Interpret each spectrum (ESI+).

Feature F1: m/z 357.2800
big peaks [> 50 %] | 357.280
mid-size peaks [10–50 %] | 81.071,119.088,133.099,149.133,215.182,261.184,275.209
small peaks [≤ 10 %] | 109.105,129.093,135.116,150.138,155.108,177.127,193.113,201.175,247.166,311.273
Best ion formula, uncertain: C24H37O2+. Observed at 556 s.

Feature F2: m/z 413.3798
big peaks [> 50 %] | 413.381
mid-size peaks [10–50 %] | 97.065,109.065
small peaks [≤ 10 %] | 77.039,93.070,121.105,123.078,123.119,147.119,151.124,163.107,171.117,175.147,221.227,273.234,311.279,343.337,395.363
Best ion formula, uncertain: C29H49O+. Likely class: Steroids and steroid derivatives. Estimated probability 0.59. Observed at 556 s.
Chance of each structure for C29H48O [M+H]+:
CCC1CC2=CC(=O)CCC2(C)C2CCC3(C)C(C(C)CCCC(C)C)CCC3C12: 7%
CC(C)C(C)CCC(C)C1CCC2C3C(C)CC4=CC(=O)CCC4(C)C3CCC12C: 5%
not listed: 88%
Peaks:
77.039 C6H5+
93.070 C7H9+
97.065 C6H9O+
109.065 C7H9O+
171.117 C13H15+
221.227 C16H29+
343.337 C25H43+ (loss of C4H6O)
413.381 C29H49O+ precursor

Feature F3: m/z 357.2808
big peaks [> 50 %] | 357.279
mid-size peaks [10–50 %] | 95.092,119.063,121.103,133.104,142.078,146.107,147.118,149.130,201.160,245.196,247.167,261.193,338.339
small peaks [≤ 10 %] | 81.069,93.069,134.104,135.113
The ion is C24H37O2+. This scan alone may not settle the call. Observed at 557 s.

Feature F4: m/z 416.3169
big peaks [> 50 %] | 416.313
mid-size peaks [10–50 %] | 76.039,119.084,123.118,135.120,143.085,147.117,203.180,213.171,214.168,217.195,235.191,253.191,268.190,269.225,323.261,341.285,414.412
Neutral losses: C2H5NO2 to 341.285. Fragments with one fitting formula: 147.117 C11H15+, 123.118 C9H15+, 76.039 C2H6NO2+. Observed at 562 s.

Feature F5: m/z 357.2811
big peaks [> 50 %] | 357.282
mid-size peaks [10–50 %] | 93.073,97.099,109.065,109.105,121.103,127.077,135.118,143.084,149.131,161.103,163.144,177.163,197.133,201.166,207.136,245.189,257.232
Best ion formula, uncertain: C24H37O2+. This scan alone may not settle the call. Some main peaks are unassigned, so the spectrum may be mixed. Observed at 562 s.

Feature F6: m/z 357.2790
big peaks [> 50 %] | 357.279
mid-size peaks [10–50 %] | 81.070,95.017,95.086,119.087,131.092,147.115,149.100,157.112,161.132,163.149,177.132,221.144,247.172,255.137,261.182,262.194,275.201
The ion is C24H37O2+. Observed at 598 s.

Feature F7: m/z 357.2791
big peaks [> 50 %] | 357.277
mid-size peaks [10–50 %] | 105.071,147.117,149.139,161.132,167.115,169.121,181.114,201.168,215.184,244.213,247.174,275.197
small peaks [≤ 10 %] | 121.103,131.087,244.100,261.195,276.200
Fragments with one fitting formula: 149.139 C5H17N4O+, 147.117 C11H15+. Observed at 599 s.

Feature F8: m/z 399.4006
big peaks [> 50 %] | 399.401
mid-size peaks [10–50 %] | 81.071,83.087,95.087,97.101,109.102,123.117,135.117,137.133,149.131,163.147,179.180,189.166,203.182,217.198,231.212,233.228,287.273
The ion is C29H51+. This scan alone may not settle the call. Estimated probability 0.91. Observed at 600 s.
Peaks:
81.071 C6H9+
83.087 C6H11+
97.101 C7H13+
109.102 C8H13+
123.117 C9H15+
135.117 C10H15+
137.133 C10H17+
163.147 C12H19+
179.180 C13H23+
189.166 C14H21+
231.212 C17H27+
233.228 C17H29+
287.273 C21H35+
399.401 C29H51+ precursor

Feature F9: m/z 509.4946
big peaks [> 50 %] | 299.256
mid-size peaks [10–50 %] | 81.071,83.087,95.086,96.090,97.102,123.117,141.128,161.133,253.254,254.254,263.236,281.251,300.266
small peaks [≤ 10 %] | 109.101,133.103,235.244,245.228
Fragments with one fitting formula: 161.133 C12H17+, 123.117 C9H15+, 97.102 C7H13+, 95.086 C7H11+, 83.087 C6H11+, 81.071 C6H9+. Observed at 600 s.

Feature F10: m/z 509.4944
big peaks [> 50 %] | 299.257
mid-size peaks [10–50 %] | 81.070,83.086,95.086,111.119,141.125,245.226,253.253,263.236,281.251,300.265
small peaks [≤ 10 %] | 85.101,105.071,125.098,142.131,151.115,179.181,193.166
Fragments with one fitting formula: 105.071 C8H9+, 95.086 C7H11+, 85.101 C6H13+, 83.086 C6H11+, 81.070 C6H9+. Observed at 601 s.

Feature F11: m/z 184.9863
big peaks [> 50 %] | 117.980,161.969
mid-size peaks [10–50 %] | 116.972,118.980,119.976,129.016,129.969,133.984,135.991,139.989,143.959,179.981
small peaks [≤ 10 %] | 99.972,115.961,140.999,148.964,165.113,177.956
Reads as inorganic or metal-containing ion. Estimated probability 0.80. Observed at 611 s.

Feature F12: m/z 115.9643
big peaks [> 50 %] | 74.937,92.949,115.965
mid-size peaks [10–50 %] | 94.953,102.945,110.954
Reads as inorganic or metal-containing ion. Estimated probability 0.80. Observed at 612 s.

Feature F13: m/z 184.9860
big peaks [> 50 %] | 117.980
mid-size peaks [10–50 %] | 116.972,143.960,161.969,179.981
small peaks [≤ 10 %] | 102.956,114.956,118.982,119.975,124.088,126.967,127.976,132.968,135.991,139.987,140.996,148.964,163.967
Reads as inorganic or metal-containing ion. Estimated probability 0.80. Observed at 613 s.

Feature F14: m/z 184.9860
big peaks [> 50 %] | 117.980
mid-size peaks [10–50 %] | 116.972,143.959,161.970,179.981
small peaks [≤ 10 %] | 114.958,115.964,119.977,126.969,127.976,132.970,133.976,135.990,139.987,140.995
Reads as inorganic or metal-containing ion. Estimated probability 0.80. Observed at 614 s.

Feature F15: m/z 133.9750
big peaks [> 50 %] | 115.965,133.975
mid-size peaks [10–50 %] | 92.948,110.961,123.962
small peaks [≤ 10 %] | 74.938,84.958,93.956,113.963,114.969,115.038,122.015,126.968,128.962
Reads as inorganic or metal-containing ion. Estimated probability 0.80. Observed at 615 s.

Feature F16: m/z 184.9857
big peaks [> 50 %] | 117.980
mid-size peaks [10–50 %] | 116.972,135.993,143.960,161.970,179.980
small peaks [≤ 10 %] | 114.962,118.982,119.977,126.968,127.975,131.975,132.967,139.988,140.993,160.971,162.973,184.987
Reads as inorganic or metal-containing ion. Estimated probability 0.80. Observed at 616 s.

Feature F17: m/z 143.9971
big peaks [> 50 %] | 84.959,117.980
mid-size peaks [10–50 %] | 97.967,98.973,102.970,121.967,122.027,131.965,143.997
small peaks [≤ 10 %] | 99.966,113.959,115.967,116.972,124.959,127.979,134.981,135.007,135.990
Reads as inorganic or metal-containing ion. Estimated probability 0.80. Observed at 617 s.

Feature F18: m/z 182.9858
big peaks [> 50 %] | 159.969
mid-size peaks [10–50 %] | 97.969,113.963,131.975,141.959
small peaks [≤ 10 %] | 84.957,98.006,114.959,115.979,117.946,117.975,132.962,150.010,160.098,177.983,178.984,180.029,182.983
Reads as inorganic or metal-containing ion. Estimated probability 0.80. Observed at 619 s.

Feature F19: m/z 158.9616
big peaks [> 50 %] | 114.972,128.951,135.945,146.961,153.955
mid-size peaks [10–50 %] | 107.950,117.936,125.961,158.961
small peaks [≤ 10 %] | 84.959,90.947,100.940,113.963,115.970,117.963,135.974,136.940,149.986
Reads as inorganic or metal-containing ion. Estimated probability 0.80. Observed at 620 s.

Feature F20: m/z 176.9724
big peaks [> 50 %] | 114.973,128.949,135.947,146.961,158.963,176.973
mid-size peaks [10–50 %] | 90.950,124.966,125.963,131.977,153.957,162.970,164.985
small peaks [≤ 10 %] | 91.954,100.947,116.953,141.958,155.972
Reads as inorganic or metal-containing ion. Estimated probability 0.80. Observed at 621 s.

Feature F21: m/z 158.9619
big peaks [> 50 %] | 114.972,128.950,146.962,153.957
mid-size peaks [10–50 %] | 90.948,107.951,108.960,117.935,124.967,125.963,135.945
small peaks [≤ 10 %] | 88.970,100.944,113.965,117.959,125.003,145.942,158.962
Reads as inorganic or metal-containing ion. Estimated probability 0.80. Observed at 621 s.

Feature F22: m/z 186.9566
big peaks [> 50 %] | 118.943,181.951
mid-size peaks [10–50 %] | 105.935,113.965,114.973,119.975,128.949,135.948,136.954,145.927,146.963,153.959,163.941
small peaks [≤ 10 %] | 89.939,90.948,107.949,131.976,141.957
Reads as inorganic or metal-containing ion. Estimated probability 0.80. Observed at 621 s.

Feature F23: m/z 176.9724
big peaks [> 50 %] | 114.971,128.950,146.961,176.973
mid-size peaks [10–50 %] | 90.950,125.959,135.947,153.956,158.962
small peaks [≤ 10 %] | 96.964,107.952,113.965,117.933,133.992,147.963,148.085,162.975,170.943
Reads as inorganic or metal-containing ion. Estimated probability 0.80. Observed at 621 s.

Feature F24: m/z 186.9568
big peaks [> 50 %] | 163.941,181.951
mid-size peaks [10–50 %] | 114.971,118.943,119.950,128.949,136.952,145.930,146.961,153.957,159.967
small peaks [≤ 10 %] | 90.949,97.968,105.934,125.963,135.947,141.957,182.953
Reads as inorganic or metal-containing ion. Estimated probability 0.80. Observed at 622 s.

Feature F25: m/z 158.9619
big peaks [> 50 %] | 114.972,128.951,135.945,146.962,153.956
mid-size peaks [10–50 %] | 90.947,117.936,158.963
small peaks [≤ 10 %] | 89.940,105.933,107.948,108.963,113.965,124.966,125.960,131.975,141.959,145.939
Reads as inorganic or metal-containing ion. Estimated probability 0.80. Observed at 622 s.

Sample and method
Organism or sample type: Homo sapiens
Instrument: maXis
Preparation in this study: Fecal extracts analysed by untargeted LC-MS/MS on a Bruker maXis qTOF mass spectrometer.
Sample: method: maXis qTOF LC-MS/MS; plant types per week: fewer than 5; material: feces
Study: Feature-Based Molecular Networking Workshop - American Gut subset with metadata for plant consumption
MassIVE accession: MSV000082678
